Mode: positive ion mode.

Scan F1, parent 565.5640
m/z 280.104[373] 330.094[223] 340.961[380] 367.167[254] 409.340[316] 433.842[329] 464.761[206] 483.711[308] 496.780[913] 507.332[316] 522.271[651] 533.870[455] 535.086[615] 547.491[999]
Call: Ion formula C36H73N2O2+; adduct and structure open. This scan alone may not settle the call. Retention 28.6 min.

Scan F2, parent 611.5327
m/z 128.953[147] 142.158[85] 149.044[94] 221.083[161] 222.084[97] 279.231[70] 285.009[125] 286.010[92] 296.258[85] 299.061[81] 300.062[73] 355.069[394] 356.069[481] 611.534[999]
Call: Small ions: 142.158 C9H20N+. Retention 28.6 min.

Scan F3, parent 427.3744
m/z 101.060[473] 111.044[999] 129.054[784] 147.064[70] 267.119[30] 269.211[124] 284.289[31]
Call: Likely formula C26H50O4 ([M+H]+, ion C26H51O4+). Class: Fatty Acyls. Estimated probability 0.99. Retention 28.9 min.
Structure candidates for C26H50O4 [M+H]+, most likely first: bis(8-methylnonyl) hexanedioate, CC(C)CCCCCCCOC(=O)CCCCC(=O)OCCCCCCCC(C)C 0.21 | didecyl hexanedioate, CCCCCCCCCCOC(=O)CCCCC(=O)OCCCCCCCCCC 0.08 | bis(5-methyl-2-propan-2-ylhexyl) hexanedioate, CC(C)CCC(COC(=O)CCCCC(=O)OCC(CCC(C)C)C(C)C)C(C)C 0.03 | something else 0.68
Peak formulas, by exact mass: m/z 269.211 C16H29O3+ | m/z 147.064 C6H11O4+ | m/z 129.054 C6H9O3+ | m/z 111.044 C6H7O2+ | m/z 101.060 C5H9O2+

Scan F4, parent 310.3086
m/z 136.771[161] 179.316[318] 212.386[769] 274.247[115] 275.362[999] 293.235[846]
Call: Tentative composition C20H40NO+. This scan alone may not settle the call. Much of the strong signal is not assigned to this ion. Retention 29.0 min.

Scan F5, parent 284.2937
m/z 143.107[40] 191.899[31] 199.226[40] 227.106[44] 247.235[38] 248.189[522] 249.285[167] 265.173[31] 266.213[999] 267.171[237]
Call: Tentative composition C18H38NO+. Much of the strong signal is not assigned to this ion. Retention 29.2 min.

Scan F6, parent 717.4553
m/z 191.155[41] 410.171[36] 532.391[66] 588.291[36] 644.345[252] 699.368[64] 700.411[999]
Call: Tentative composition C42H61N4O6+. This scan alone may not settle the call. Much of the strong signal is not assigned to this ion. Retention 29.2 min.

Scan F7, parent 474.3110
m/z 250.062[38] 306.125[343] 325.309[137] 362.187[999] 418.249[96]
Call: Tentative composition C28H45NO3P+. Class: Benzene and substituted derivatives. This scan alone may not settle the call. Estimated probability 0.71. Retention 29.2 min.
Structure candidates for C28H44NO3P [M+H]+, most likely first: CC(C)(C)c1ccc(OP(N)(=O)Oc2ccc(C(C)(C)C)cc2C(C)(C)C)c(C(C)(C)C)c1 (in silico) 0.11 | something else 0.89
Peak formulas, by exact mass: m/z 418.249 C24H37NO3P+ | m/z 362.187 C20H29NO3P+ | m/z 306.125 C16H21NO3P+

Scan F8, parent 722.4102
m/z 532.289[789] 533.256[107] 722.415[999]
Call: Tentatively Antioxidant TH-1790, Cc1cc(C(C)(C)C)c(O)c(C)c1Cn1c(=O)n(Cc2c(C)cc(C(C)(C)C)c(O)c2C)c(=O)n(Cc2c(C)cc(C(C)(C)C)c(O)c2C)c1=O (C42H57N3O6, [M+Na]+). Class: Benzene and substituted derivatives. This scan alone may not settle the call. Estimated probability 0.53. Retention 29.3 min.
Structure candidates for C42H57N3O6 [M+Na]+, most likely first: Antioxidant TH-1790, Cc1cc(C(C)(C)C)c(O)c(C)c1Cn1c(=O)n(Cc2c(C)cc(C(C)(C)C)c(O)c2C)c(=O)n(Cc2c(C)cc(C(C)(C)C)c(O)c2C)c1=O 0.53 | CCc1cc(Cn2c(=O)n(Cc3cc(CC)c(O)c(C(C)(C)C)c3)c(=O)n(Cc3cc(CC)c(O)c(C(C)(C)C)c3)c2=O)cc(C(C)(C)C)c1O 0.03 | CC(C)c1cc(Cn2c(=O)n(Cc3cc(C(C)C)c(O)c(C(C)C)c3)c(=O)n(Cc3cc(C(C)C)c(O)c(C(C)C)c3)c2=O)cc(C(C)C)c1O 0.03 | something else 0.41
Peak formulas, by exact mass: m/z 722.415 C42H57N3NaO6+ precursor | m/z 532.289 C30H41N2NaO5+•

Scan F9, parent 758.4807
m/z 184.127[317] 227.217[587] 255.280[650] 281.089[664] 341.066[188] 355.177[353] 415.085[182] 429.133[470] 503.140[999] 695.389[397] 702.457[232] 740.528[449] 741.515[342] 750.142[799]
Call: Tentative composition C44H64N5O6+. This ion alone may not settle the call. Much of the strong signal is not assigned to this ion. Retention 29.3 min.

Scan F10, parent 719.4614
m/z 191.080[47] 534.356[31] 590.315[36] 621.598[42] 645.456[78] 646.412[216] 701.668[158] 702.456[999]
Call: Tentative composition C42H61N4O6+. The selected precursor is its M+2 isotope peak. Retention 29.3 min.

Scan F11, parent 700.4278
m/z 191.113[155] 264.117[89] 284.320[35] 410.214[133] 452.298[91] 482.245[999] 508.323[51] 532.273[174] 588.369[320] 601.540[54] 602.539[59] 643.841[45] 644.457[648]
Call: Tentatively Antioxidant TH-1790, Cc1cc(C(C)(C)C)c(O)c(C)c1Cn1c(=O)n(Cc2c(C)cc(C(C)(C)C)c(O)c2C)c(=O)n(Cc2c(C)cc(C(C)(C)C)c(O)c2C)c1=O (C42H57N3O6, [M+H]+). Class: Benzene and substituted derivatives. This ion alone may not settle the call. Estimated probability 0.52. Retention 29.4 min.
Peak formulas, by exact mass: m/z 482.245 C32H34O4+• | m/z 452.298 C25H42NO6+

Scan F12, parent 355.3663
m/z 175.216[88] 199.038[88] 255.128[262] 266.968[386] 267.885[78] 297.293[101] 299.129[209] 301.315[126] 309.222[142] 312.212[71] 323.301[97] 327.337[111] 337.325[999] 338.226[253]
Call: Likely siloxane background ion. This scan alone may not settle the call. Estimated probability 0.93. Retention 29.4 min.

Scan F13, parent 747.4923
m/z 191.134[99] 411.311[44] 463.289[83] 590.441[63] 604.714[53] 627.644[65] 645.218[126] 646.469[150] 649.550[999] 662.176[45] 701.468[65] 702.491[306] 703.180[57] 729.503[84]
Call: Tentative composition C41H73NaO8P+. This scan alone may not settle the call. Retention 29.4 min.

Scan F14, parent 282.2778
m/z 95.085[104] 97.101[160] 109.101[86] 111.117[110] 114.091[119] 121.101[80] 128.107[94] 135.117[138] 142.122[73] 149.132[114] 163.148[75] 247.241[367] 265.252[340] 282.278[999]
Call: Tentatively the lipid FA 18:1 amide (C18H35NO, [M+H]+). Estimated probability 0.50. Retention 29.5 min.
Peak formulas, by exact mass: m/z 282.278 C18H36NO+ precursor | m/z 265.252 C18H33O+ | m/z 247.241 C18H31+ | m/z 149.132 C11H17+ | m/z 142.122 C8H16NO+ | m/z 135.117 C10H15+ | m/z 128.107 C7H14NO+ | m/z 121.101 C9H13+ | m/z 114.091 C6H12NO+ | m/z 111.117 C8H15+ | m/z 109.101 C8H13+ | m/z 97.101 C7H13+ | m/z 95.085 C7H11+

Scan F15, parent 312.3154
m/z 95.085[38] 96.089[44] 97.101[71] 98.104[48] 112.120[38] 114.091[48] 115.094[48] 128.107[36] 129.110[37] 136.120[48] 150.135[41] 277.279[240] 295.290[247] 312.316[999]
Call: Precursor loses NH3 to 295.290, H2O + NH3 to 277.279. Small ions: 97.101 C7H13+, 95.085 C7H11+. Retention 29.6 min.

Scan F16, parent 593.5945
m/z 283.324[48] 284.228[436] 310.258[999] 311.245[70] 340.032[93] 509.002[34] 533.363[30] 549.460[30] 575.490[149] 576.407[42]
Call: Tentative composition C38H77N2O2+. This scan alone may not settle the call. Much of the strong signal is not assigned to this ion. Retention 29.7 min.

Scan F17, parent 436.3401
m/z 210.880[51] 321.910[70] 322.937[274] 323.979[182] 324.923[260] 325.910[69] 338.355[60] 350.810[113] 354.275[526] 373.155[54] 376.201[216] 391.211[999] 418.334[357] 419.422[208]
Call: Tentative composition C26H46NO4+. Much of the strong signal is not assigned to this ion. Retention 29.8 min.

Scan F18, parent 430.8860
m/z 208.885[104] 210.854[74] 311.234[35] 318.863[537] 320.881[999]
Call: Likely inorganic or metal-containing ion. This scan alone may not settle the call. Estimated probability 0.78. Retention 29.8 min.

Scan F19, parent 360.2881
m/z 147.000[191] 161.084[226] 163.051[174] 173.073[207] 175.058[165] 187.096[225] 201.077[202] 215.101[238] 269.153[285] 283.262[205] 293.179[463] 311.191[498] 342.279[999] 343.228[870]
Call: Tentative composition C23H38NO2+. Much of the strong signal is not assigned to this ion. Retention 30.0 min.

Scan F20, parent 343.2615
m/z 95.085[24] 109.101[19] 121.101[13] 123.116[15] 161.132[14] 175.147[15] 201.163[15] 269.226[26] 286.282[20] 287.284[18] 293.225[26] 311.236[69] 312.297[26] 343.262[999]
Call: Tentatively the lipid FA 22:6 methyl ester (C23H34O2, [M+H]+). Estimated probability 0.59. Retention 30.1 min.
Peak formulas, by exact mass: m/z 343.262 C23H35O2+ precursor | m/z 311.236 C22H31O+ | m/z 293.225 C22H29+ | m/z 269.226 C20H29+ | m/z 201.163 C15H21+ | m/z 175.147 C13H19+ | m/z 161.132 C12H17+ | m/z 123.116 C9H15+ | m/z 121.101 C9H13+ | m/z 109.101 C8H13+ | m/z 95.085 C7H11+

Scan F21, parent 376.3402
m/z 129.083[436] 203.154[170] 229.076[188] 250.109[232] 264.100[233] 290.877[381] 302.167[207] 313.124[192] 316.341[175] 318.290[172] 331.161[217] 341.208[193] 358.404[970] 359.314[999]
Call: Tentative composition C21H46NO4+. Retention 30.1 min.

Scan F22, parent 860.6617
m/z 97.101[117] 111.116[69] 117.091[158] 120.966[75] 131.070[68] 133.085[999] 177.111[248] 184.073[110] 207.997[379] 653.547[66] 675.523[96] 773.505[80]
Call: Tentatively CCCCCCCCCCCCCCCCCCOCCOCCOCCOCCOCCOCCOCCOCCOCCOCCOCCOCCOCCO or a related isomer (C44H90O14, [M+NH4]+). Estimated probability 0.51. Retention 30.2 min.
Structure candidates for C44H90O14 [M+NH4]+, most likely first: CCCCCCCCCCCCCCCCCCOCCOCCOCCOCCOCCOCCOCCOCCOCCOCCOCCOCCOCCO 0.51 | something else 0.49
Peak formulas, by exact mass: m/z 184.073 C9H12O4+• | m/z 177.111 C8H17O4+ | m/z 133.085 C6H13O3+ | m/z 131.070 C6H11O3+ | m/z 117.091 C6H13O2+ | m/z 111.116 C8H15+ | m/z 97.101 C7H13+

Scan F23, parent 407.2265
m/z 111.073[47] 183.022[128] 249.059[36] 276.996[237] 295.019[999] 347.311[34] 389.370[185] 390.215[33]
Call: Ion formula C20H39O4S2+; adduct and structure open. This scan alone may not settle the call. Much of the strong signal is not assigned to this ion. Retention 30.2 min.

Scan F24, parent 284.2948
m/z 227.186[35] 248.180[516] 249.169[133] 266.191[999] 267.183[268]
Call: Tentative composition C18H38NO+. This scan alone may not settle the call. Much of the strong signal is not assigned to this ion. Retention 30.3 min.

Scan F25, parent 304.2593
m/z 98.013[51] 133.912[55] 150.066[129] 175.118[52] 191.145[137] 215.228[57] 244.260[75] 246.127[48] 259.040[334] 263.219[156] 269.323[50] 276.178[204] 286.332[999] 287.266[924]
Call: Ion formula C18H35NNaO+; adduct and structure open. This ion alone may not settle the call. Much of the strong signal is not assigned to this ion. Retention 30.5 min.

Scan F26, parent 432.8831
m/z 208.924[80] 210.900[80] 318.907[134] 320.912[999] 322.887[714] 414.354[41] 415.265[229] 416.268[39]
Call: Likely inorganic or metal-containing ion. Estimated probability 0.80. Retention 30.5 min.

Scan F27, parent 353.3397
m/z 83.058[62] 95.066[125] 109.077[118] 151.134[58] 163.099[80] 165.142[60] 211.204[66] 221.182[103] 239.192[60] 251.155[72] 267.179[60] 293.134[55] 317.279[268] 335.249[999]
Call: Ion formula C23H45O2+; adduct and structure open. This scan alone may not settle the call. Retention 30.6 min.

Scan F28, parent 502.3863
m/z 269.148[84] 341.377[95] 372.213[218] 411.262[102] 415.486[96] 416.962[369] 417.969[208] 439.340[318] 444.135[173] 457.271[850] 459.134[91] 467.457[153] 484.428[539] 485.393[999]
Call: Tentative composition C31H52NO4+. Much of the strong signal is not assigned to this ion. Retention 30.6 min.

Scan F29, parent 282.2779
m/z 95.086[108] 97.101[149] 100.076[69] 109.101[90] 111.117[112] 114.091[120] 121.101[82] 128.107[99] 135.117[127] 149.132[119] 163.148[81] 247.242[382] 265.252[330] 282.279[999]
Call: Tentatively the lipid FA 18:1 amide (C18H35NO, [M+H]+). Estimated probability 0.53. Retention 30.7 min.
Peak formulas, by exact mass: m/z 282.279 C18H36NO+ precursor | m/z 265.252 C18H33O+ | m/z 247.242 C18H31+ | m/z 149.132 C11H17+ | m/z 135.117 C10H15+ | m/z 128.107 C7H14NO+ | m/z 121.101 C9H13+ | m/z 114.091 C6H12NO+ | m/z 111.117 C8H15+ | m/z 109.101 C8H13+ | m/z 100.076 C5H10NO+ | m/z 97.101 C7H13+ | m/z 95.086 C7H11+

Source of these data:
Organism or sample type: Mus musculus
Mass spectrometer: LTQ Orbitrap Velos
Study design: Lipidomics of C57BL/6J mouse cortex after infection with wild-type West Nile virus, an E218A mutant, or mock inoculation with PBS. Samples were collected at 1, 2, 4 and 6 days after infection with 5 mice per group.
Sample: strain: C57BL/6J; extract: MPLEx chloroform/methanol, lipid phase; time: 4 days; material: brain cortex; method: LC-MS/MS lipidomics, positive mode, C18 150 mm; treatment: mock (PBS)
Dataset: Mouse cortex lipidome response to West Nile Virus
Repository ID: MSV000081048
